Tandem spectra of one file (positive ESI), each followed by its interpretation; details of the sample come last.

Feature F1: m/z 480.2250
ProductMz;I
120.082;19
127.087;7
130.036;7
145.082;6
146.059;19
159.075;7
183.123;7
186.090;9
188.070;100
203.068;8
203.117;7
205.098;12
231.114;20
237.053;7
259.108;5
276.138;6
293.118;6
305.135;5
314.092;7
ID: Tentatively NC(=O)CCC(N)C(=O)NC(Cc1ccccc1)C(=O)NC(Cc1c[nH]c2ccccc12)C(=O)O or a related isomer (C25H29N5O5, [M+H]+). RT = 1.3 min.
Fragment ions: 127.087 C6H11N2O+; 146.059 C9H8NO+; 159.075 C6H11N2O3+; 183.123 C8H15N4O+; 186.090 C12H12NO+; 188.070 C11H10NO2+; 203.117 C12H15N2O+; 237.053 C15H9O3+; 276.138 C19H18NO+; 293.118 C19H17O3+ (C6H13N5O2 lost)
Candidates, with the chance of each: NC(=O)CCC(N)C(=O)NC(Cc1ccccc1)C(=O)NC(Cc1c[nH]c2ccccc12)C(=O)O as [M+H]+ 0.41; O=C(CCC1NC(=O)C(Cc2ccccc2)NC1=O)NC(Cc1c[nH]c2ccccc12)C(=O)O as [M+NH4]+ 0.06; none of these 0.53

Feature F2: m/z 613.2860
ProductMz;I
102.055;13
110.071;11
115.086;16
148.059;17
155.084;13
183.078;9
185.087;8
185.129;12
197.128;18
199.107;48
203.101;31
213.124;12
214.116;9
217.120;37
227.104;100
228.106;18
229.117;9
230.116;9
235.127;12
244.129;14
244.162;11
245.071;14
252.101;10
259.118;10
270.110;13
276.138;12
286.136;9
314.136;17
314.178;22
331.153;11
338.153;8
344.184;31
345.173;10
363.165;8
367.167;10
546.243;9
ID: Low-mass fragments fit 115.086 C5H11N2O+, 102.055 C4H8NO2+. RT = 2.7 min

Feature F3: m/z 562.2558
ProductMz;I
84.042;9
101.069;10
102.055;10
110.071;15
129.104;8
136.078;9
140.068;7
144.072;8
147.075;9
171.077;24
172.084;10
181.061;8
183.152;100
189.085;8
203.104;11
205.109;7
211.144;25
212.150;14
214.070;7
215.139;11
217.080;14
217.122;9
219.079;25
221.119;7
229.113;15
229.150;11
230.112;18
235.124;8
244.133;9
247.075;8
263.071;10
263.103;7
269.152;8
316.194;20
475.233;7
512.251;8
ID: Ion C23H40N5O9S+, likely [M+H]+ of C23H39N5O9S; structure open. Likely class: Polypeptides. A better scan would help confirm this. RT = 2.8 min.
Fragment ions: 102.055 C4H8NO2+; 110.071 C5H8N3+; 136.078 C5H14NOS+; 147.075 C5H11N2O3+; 171.077 C7H11N2O3+; 181.061 C8H9N2O3+; 211.144 C11H19N2O2+; 212.150 C9H18N5O+; 215.139 C10H19N2O3+; 217.122 C14H17O2+; 229.150 C10H21N4S+; 230.112 C9H16N3O4+

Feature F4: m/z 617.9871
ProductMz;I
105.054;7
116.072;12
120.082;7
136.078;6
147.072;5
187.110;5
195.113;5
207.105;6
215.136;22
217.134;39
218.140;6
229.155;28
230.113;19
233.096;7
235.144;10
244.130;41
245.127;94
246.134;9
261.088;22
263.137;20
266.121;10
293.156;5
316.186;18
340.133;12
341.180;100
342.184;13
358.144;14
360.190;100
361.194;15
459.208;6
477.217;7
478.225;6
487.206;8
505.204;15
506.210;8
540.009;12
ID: Low-mass fragments fit 116.072 C5H10NO2+, 105.054 C4H9O3+. RT = 3.6 min

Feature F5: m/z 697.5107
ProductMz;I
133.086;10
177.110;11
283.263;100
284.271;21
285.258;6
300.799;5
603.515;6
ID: Tentatively CCCCCCCCCCCCCCCC(=O)OCCOCCOCCOCCOCCOCCOCCOCCOCCOCCO or a related isomer (C36H72O12, [M+H]+). RT = 8.5 min.
Fragment ions: 133.086 C6H13O3+; 177.110 C8H17O4+; 283.263 C18H35O2+; 285.258 C21H33+
Candidates for C36H72O12 [M+H]+, with the chance of each: CCCCCCCCCCCCCCCC(=O)OCCOCCOCCOCCOCCOCCOCCOCCOCCOCCO 0.63; none of these 0.37

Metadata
Instrument: maXis
Treatment: Cholic acid
Time: 1 h
Setting: bioreactor
Project: Bile Acid Bioreactor Samples
Keywords: Bile Acids
